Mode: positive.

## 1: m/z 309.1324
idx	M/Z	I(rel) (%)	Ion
1	99.080	100	C6H11O+
2	309.131	91	C16H21O6+ precursor
3	265.107	60	C14H17O5+
4	81.070	55	C6H9+
5	123.044	34	C7H7O2+
6	230.081	30
7	290.111	28
8	169.050	22	C8H9O4+
9	232.069	20
10	167.034	20	C8H7O4+
11	291.121	19
12	168.078	17	C9H12O3+•
13	195.029	15	C9H7O5+
14	193.050	14	C10H9O4+
15	286.088	14
16	273.113	13	C16H17O4+
17	204.074	11
18	123.080	11	C8H11O+
Call: [M+H]+ of C16H20O6; a weak lead is 11-Hydroxycurvularin, CC1CCCC(O)CC(=O)c2c(O)cc(O)cc2CC(=O)O1 or something close to it. (p = 0.50). RT 3.5 min.

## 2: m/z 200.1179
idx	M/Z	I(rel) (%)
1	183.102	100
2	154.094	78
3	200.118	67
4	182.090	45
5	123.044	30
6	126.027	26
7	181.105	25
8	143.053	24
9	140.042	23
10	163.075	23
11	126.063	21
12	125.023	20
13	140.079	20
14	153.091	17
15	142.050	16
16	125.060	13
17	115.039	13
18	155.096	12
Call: Not annotated. RT 3.6 min.

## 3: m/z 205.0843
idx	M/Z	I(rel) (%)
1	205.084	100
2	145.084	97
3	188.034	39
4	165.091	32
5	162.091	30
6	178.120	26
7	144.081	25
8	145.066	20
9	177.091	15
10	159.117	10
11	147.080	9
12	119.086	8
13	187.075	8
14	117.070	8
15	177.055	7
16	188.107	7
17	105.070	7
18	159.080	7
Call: Mass differences fit CO to 177.091. Small ions: 165.091 C10H13O2+, 144.081 C10H10N+, 119.086 C9H11+, 117.070 C9H9+, 105.070 C8H9+. RT 3.6 min.

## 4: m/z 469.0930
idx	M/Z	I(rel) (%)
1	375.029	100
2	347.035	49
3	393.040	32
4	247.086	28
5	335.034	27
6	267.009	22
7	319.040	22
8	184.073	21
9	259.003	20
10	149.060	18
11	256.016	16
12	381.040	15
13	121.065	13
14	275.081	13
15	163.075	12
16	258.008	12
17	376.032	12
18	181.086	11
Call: Likely metal adduct ion. (p = 0.60). RT 3.7 min.

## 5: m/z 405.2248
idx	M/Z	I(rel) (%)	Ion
1	405.224	100	C21H34NaO6+ precursor
2	247.167	35	C14H24NaO2+
3	387.214	5	C21H32NaO5+
4	248.170	4
5	163.036	3	C7H8NaO3+
6	265.177	2	C14H26NaO3+
7	359.219	1
8	388.218	1
Call: Ion C21H34NaO6+, likely [M+Na]+ of C21H34O6; structure open. Likely class: Prenol lipids. (p = 0.89). RT 3.8 min.
Possible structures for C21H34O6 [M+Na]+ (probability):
- BCA 6, CC(CCC(O)C(C)(C)O)C1=CCC(C)(O)C1CC1=C(O)C(O)CCC1=O (0.10)
- Bicycloalternarene B, CC(=CCCC(C)(O)C1CC2=C(CCC(O)C2=O)O1)CCC(O)C(C)(C)O (0.05)
- Bicycloalternarene A, CC(C)=CCCC(C)(O)C(O)CCC(C)(O)C1CC2=C(CCC(O)C2=O)O1 (0.04)
- something else (0.81)

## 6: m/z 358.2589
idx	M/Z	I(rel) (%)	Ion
1	102.091	100	C5H12NO+
2	358.259	54	C19H36NO5+ precursor
3	272.081	34
4	123.117	19	C9H15+
5	299.175	9
6	290.091	9
7	295.096	8
8	81.070	6	C6H9+
9	62.060	5	C2H8NO+
10	101.023	5	C4H5O3+
11	254.070	4
12	341.183	4
13	128.107	3
14	84.081	3
15	103.095	3
16	184.170	3
17	163.074	3
18	189.054	2
Call: Best ion formula, uncertain: C19H36NO5+. This scan alone may not settle the call. (p = 0.79). RT 3.9 min.

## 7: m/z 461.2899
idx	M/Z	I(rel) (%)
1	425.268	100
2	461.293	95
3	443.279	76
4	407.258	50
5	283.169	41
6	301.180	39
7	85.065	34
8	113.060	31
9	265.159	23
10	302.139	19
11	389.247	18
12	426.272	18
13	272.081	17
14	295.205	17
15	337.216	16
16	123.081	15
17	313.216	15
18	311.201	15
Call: Mass differences fit H2O to 443.279, 2 H2O to 425.268, 3 H2O to 407.258. Small ions: 123.081 C8H11O+, 113.060 C6H9O2+, 85.065 C5H9O+. RT 3.9 min.

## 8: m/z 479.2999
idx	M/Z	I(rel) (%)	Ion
1	283.169	100
2	319.190	67	C19H27O4+
3	223.148	60	C17H19+
4	265.159	45
5	301.180	36	C19H25O3+
6	210.140	33	C16H18+•
7	85.065	26	C5H9O+
8	133.101	25	C10H13+
9	461.290	23	C27H41O6+
10	113.060	17	C6H9O2+
11	479.300	16	C27H43O7+ precursor
12	211.147	15	C16H19+
13	247.148	13	C19H19+
14	284.172	12
15	237.164	9	C18H21+
16	169.101	9	C13H13+
17	195.117	9	C15H15+
18	183.117	9	C14H15+
Call: Ion C27H43O7+, likely [M+H]+ of C27H42O7; structure open. Likely class: Steroids and steroid derivatives. (p = 0.99). RT 4.0 min.

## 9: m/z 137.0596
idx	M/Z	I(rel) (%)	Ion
1	137.060	100	C8H9O2+ precursor
2	120.044	32
3	81.070	25	C6H9+
4	127.039	22
5	109.065	18	C7H9O+
6	119.049	16	C8H7O+
7	67.054	16	C5H7+
8	95.049	15	C6H7O+
9	109.028	15	C6H5O2+
10	91.054	13	C7H7+
11	95.086	11
12	109.101	10
13	93.070	8	C7H9+
14	79.054	8	C6H7+
15	119.086	5
16	110.060	4
17	53.039	4	C4H5+
18	81.034	4	C5H5O+
Call: The ion is C8H9O2+. (p = 1.00). RT 4.0 min.

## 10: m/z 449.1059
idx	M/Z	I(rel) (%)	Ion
1	204.076	100	C10H13NaO3+•
2	449.106	82	C20H26NaO6S2+ precursor
3	146.034	35	C7H7NaO2+•
4	269.027	22	C10H14NaO3S2+
5	203.068	21	C10H12NaO3+
6	268.020	14	C10H13NaO3S2+•
7	175.036	8	C8H8NaO3+
8	205.079	7
9	392.066	7
10	161.057	5	C8H10NaO2+
11	187.073	5	C10H12NaO2+
12	236.065	2
13	385.162	2
14	245.102	2
15	222.086	2
Call: Ion C20H26NaO6S2+, likely [M+Na]+ of C20H26O6S2; structure open. (p = 0.73). RT 4.1 min.

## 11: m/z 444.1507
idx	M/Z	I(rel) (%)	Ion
1	125.060	100	C7H9O2+
2	181.086	85	C10H13O3+
3	139.075	48	C8H11O2+
4	163.075	27	C10H11O2+
5	247.046	17	C10H15O3S2+
6	427.124	17	C20H27O6S2+
7	57.034	13	C3H5O+
8	153.091	12	C9H13O2+
9	93.070	11	C7H9+
10	153.055	9	C8H9O3+
11	182.091	8
12	111.080	7	C7H11O+
13	135.080	6	C9H11O+
14	397.108	5
15	121.065	5	C8H9O+
16	126.063	5
17	409.108	4
18	97.065	4	C6H9O+
Call: Best ion formula, uncertain: C20H30NO6S2+. This ion alone may not settle the call. (p = 0.72). RT 4.1 min.

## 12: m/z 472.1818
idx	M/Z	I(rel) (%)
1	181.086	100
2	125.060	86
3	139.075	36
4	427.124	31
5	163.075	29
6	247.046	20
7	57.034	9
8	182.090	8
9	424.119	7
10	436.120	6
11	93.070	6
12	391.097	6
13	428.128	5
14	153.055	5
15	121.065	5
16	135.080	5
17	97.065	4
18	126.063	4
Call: Mass differences fit C2H7N to 427.124. Small ions: 139.075 C8H11O2+, 125.060 C7H9O2+, 93.070 C7H9+, 57.034 C3H5O+. RT 4.1 min.

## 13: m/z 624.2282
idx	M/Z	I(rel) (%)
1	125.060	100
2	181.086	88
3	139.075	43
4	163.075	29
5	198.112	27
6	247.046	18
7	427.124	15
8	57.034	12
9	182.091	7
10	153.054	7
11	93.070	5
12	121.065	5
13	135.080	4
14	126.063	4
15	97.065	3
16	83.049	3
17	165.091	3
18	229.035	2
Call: Tentative formulas, best first: C29H38NO14+ (score 0.86, explains 91%). If right, neutral C29H34O14, [M+NH4]+. If C29H38NO14+: fragments: 427.124 C19H23O11+, 247.046 C9H11O8+, 198.112 C10H16NO3+, 181.086 C10H13O3+, 163.075 C10H11O2+, 153.054 C8H9O3+, 139.075 C8H11O2+, 135.080 C9H11O+, 125.060 C7H9O2+, 121.065 C8H9O+, 93.070 C7H9+, 57.034 C3H5O+. RT 4.1 min.

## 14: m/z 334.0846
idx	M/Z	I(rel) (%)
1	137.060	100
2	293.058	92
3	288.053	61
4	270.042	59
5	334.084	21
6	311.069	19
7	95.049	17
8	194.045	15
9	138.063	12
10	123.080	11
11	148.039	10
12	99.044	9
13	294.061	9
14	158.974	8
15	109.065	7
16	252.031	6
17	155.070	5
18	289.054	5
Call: Small ions: 155.070 C8H11O3+, 137.060 C8H9O2+, 123.080 C8H11O+, 109.065 C7H9O+, 99.044 C5H7O2+, 95.049 C6H7O+. RT 4.1 min.

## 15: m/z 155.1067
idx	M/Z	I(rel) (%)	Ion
1	109.101	100	C8H13+
2	95.085	92	C7H11+
3	67.054	59	C5H7+
4	81.070	53	C6H9+
5	137.023	53
6	137.060	47
7	83.085	47	C6H11+
8	155.106	44	C9H15O2+ precursor
9	109.065	36	C7H9O+
10	95.049	35	C6H7O+
11	71.049	34	C4H7O+
12	127.039	33
13	55.055	31	C4H7+
14	113.964	30
15	137.096	20	C9H13O+
16	109.028	20
17	85.065	20	C5H9O+
18	69.070	20	C5H9+
Call: Ion C9H15O2+, likely [M+H]+ of C9H14O2; structure open. (p = 0.80). RT 4.2 min.

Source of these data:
Species: Alternaria
Mass spectrometer: Q Exactive
Study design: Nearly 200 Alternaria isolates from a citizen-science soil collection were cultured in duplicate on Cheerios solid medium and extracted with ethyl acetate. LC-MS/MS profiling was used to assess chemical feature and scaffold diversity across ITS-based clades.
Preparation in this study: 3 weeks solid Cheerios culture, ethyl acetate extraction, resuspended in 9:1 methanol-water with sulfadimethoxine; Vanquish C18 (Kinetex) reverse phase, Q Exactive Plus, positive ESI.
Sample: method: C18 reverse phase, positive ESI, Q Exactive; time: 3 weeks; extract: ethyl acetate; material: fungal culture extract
Dataset: Chemical and Genetic Fungal Diversity
